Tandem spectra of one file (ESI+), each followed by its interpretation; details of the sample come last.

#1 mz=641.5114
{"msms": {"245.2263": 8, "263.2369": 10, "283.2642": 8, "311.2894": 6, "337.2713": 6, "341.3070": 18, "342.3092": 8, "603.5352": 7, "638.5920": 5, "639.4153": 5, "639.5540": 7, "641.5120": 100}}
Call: Ion formula probably C39H70NaO5+. RT 12.0 min.

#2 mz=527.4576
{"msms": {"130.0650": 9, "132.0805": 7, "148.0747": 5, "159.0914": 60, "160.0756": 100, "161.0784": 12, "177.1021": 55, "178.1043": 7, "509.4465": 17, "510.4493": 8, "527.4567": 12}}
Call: Likely N-lignoceroyl-5-hydroxytryptamide, CCCCCCCCCCCCCCCCCCCCCCCC(=O)NCCc1c[nH]c2ccc(O)cc12 or a close isomer (C34H58N2O2, [M+H]+). Likely class: Indoles and derivatives. (p = 0.79). RT 11.2 min.
Structure candidates for C34H58N2O2 [M+H]+, most likely first: N-lignoceroyl-5-hydroxytryptamide, CCCCCCCCCCCCCCCCCCCCCCCC(=O)NCCc1c[nH]c2ccc(O)cc12 79%; none of these 21%
Annotated peaks: m/z 130.0650 C9H8N+; m/z 132.0805 C9H10N+; m/z 148.0747 C9H10NO+; m/z 159.0914 C10H11N2+; m/z 160.0756 C10H10NO+; m/z 177.1021 C10H13N2O+; m/z 509.4465 C34H57N2O+ (loss of H2O); m/z 527.4567 precursor

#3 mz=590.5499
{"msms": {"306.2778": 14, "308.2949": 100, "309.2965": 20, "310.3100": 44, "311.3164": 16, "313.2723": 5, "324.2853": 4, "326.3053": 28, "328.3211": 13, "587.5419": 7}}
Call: [M+H]+ of C38H71NO3; a weak lead is 2-[(9Z)-octadecenoylamino]ethyl (9Z)-octadecenoate, CCCCCCCCC=CCCCCCCCC(=O)NCCOC(=O)CCCCCCCC=CCCCCCCCC or something close to it. (p = 0.56). RT 12.6 min.
Structure candidates for C38H71NO3 [M+H]+, most likely first: 2-[(9Z)-octadecenoylamino]ethyl (9Z)-octadecenoate, CCCCCCCCC=CCCCCCCCC(=O)NCCOC(=O)CCCCCCCC=CCCCCCCCC 56%; none of these 44%
Annotated peaks: m/z 306.2778 C20H36NO+; m/z 308.2949 C20H38NO+; m/z 310.3100 C20H40NO+; m/z 313.2723 C19H37O3+; m/z 326.3053 C20H40NO2+; m/z 328.3211 C20H42NO2+

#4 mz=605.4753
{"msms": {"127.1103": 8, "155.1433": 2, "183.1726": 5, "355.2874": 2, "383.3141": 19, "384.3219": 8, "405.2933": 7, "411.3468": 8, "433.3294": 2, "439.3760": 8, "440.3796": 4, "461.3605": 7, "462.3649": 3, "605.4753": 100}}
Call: C35H66NaO6+; most likely C35H66O6 as [M+Na]+. No structure assigned. This scan alone may not settle the call. (p = 0.92). RT 12.3 min.
Annotated peaks: m/z 155.1433 C10H19O+; m/z 411.3468 C25H47O4+; m/z 433.3294 C25H46NaO4+; m/z 461.3605 C27H50NaO4+; m/z 605.4753 precursor

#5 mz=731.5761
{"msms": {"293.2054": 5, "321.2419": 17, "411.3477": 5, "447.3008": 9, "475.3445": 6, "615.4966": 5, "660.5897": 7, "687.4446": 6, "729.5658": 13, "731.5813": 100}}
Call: Ion formula probably C43H80NaO7+. RT 12.9 min.

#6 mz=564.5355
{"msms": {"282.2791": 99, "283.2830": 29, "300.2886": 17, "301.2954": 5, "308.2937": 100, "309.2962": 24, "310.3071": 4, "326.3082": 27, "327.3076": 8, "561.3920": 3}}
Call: C36H70NO3+; most likely C36H69NO3 as [M+H]+. No structure assigned. (p = 0.80). RT 12.5 min.
Structure candidates for C36H69NO3 [M+H]+, most likely first: CCCCCCCCC=CCCCCCCCC(=O)OCCNC(=O)CCCCCCCCCCCCCCC (in silico) 10%; CCCCCCCCC=CCCCCCCCC(=O)NCCOC(=O)CCCCCCCCCCCCCCC (in silico) 9%; N-hexadecanoyl-N-(2-hydroxyethyl)octadec-9-enamide, CCCCCCCCC=CCCCCCCCC(=O)N(CCO)C(=O)CCCCCCCCCCCCCCC 5%; none of these 76%
Annotated peaks: m/z 282.2791 C18H36NO+; m/z 300.2886 C18H38NO2+; m/z 308.2937 C20H38NO+

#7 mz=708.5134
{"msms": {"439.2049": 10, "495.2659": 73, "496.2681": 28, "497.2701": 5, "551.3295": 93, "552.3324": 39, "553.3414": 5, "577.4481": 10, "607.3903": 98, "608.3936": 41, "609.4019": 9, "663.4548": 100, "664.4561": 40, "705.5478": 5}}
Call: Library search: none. Formula candidates: C51H66NO+ 0.16. Neutral losses: C2H7N to 663.4548. RT 11.8 min.

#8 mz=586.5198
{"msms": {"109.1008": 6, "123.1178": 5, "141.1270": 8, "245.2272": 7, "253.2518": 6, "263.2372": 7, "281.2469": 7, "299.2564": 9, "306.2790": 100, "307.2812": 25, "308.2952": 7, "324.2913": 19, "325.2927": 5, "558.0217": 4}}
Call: C38H68NO3+; most likely C38H67NO3 as [M+H]+. No structure assigned. (p = 0.88). RT 11.4 min.
Structure candidates for C38H67NO3 [M+H]+, most likely first: CCCCCC=CCC=CCCCCCCCC(=O)NCCOC(=O)CCCCCCCC=CCC=CCCCCC (in silico) 18%; CCCCCC=CCC=CCCCCCCCC(=O)N(CCO)C(=O)CCCCCCCC=CCC=CCCCCC 4%; none of these 78%
Annotated peaks: m/z 109.1008 C8H13+; m/z 141.1270 C9H17O+; m/z 245.2272 C18H29+; m/z 253.2518 C17H33O+; m/z 263.2372 C18H31O+; m/z 281.2469 C18H33O2+; m/z 299.2564 C18H35O3+; m/z 306.2790 C20H36NO+; m/z 308.2952 C20H38NO+

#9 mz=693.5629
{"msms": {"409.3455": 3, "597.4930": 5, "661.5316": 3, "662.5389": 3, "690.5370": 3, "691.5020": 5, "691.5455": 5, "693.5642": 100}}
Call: Reads as inorganic or metal-containing ion. (p = 0.65). RT 11.7 min.

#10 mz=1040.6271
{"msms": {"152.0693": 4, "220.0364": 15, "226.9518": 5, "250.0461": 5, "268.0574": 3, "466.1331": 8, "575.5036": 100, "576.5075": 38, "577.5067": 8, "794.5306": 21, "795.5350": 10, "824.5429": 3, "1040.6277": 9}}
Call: C51H95NO18P+; most likely C51H94NO18P as [M+H]+. No structure assigned. (p = 0.81). RT 13.2 min.
Annotated peaks: m/z 220.0364 C7H11NO5P+; m/z 575.5036 C37H67O4+; m/z 1040.6277 precursor

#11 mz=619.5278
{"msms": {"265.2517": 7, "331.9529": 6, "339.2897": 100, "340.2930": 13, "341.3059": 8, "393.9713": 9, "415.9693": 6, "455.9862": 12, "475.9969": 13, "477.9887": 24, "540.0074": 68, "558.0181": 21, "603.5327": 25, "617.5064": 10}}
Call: Ion formula probably C39H71O5+. RT 11.6 min.

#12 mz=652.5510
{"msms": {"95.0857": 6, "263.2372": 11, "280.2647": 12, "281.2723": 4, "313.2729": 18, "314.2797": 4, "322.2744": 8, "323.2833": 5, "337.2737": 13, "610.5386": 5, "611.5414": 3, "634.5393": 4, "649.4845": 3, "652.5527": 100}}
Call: Ion formula probably C39H74NO6+. (p = 0.71). RT 11.5 min.
Annotated peaks: m/z 95.0857 C7H11+; m/z 263.2372 C18H31O+; m/z 313.2729 C19H37O3+; m/z 322.2744 C20H36NO2+; m/z 337.2737 C21H37O3+; m/z 610.5386 C37H72NO5+ (loss of C2H2O); m/z 634.5393 C39H72NO5+ (loss of H2O); m/z 652.5527 precursor

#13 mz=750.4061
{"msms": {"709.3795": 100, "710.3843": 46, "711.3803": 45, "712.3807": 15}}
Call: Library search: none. Formula candidates: C39H60NO13+ 0.32. RT 13.1 min.

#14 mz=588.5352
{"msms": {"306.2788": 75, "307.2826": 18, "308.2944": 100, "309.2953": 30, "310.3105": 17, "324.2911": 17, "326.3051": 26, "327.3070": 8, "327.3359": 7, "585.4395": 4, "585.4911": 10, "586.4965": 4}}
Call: C38H70NO3+; most likely C38H69NO3 as [M+H]+. No structure assigned. (p = 0.84). RT 11.9 min.
Structure candidates for C38H69NO3 [M+H]+, most likely first: CCCCCC=CCC=CCCCCCCCC(=O)NCCOC(=O)CCCCCCCC=CCCCCCCCC (in silico) 14%; none of these 86%
Annotated peaks: m/z 306.2788 C20H36NO+; m/z 308.2944 C20H38NO+; m/z 310.3105 C20H40NO+; m/z 326.3051 C20H40NO2+

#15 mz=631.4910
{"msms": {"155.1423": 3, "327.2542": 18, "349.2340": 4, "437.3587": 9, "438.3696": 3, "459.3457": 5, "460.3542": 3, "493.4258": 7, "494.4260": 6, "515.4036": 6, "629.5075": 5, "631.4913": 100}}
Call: Ion formula C37H68NaO6+; adduct and structure open. RT 12.4 min.

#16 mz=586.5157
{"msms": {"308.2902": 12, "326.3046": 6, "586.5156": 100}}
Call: Ion formula C36H69NNaO3+; adduct and structure open. This ion alone may not settle the call. RT 12.5 min.

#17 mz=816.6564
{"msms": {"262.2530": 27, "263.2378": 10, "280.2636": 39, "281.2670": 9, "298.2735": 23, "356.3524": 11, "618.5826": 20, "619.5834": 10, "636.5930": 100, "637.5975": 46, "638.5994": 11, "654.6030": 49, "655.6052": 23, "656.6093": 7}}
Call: A weak lead: HexCer 40:1;O4, C46H89NO10, [M+H]+. (p = 0.67). RT 11.3 min.
Annotated peaks: m/z 262.2530 C18H32N+; m/z 263.2378 C18H31O+; m/z 280.2636 C18H34NO+; m/z 298.2735 C18H36NO2+; m/z 356.3524 C22H46NO2+; m/z 618.5826 C40H76NO3+; m/z 636.5930 C40H78NO4+; m/z 654.6030 C40H80NO5+

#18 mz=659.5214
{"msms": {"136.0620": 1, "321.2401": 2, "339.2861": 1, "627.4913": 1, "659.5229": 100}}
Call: Ion formula C39H72NaO6+; adduct and structure open. This scan alone may not settle the call. (p = 0.96). RT 11.5 min.
Annotated peaks: m/z 321.2401 C18H34NaO3+; m/z 339.2861 C19H40NaO3+; m/z 659.5229 precursor

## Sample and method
Source given for the study: food metagenome
Instrument: maXis
Preparation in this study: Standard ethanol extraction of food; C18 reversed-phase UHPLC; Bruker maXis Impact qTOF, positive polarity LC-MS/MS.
Sample metadata: extract: ethanol; method: C18 UHPLC, positive mode, maXis Impact
Project: GFOP - Food - plate25 complex mixed
MassIVE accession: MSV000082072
